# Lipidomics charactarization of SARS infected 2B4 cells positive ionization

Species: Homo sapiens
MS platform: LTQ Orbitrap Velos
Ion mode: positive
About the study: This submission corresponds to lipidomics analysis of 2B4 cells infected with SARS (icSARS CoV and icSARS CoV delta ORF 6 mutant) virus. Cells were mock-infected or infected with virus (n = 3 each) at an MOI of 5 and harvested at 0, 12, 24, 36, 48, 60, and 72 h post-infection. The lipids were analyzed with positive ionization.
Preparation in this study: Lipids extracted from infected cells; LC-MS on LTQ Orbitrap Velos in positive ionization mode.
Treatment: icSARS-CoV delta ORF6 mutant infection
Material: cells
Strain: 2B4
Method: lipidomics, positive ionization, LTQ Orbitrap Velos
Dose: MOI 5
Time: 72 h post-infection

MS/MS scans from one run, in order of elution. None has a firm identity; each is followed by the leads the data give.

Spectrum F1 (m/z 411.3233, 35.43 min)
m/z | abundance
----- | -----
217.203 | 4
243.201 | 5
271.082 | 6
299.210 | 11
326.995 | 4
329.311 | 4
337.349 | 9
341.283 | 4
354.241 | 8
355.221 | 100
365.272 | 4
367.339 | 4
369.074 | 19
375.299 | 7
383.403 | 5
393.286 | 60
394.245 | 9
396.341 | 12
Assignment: Ion formula probably C28H43O2+. A better scan would help confirm this.

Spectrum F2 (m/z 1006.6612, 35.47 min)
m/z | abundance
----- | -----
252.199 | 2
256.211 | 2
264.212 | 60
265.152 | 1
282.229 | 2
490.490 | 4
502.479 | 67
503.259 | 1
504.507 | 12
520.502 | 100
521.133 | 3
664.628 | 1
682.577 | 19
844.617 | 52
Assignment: The ion is C52H96NO17+. A better scan would help confirm this. Much of the strong signal is not assigned to this ion.

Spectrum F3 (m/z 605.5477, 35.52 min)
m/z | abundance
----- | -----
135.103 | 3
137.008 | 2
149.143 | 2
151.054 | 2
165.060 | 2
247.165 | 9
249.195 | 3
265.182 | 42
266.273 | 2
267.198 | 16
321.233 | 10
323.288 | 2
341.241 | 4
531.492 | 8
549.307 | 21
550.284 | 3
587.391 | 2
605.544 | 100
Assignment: The ion is C39H73O4+. A better scan would help confirm this.
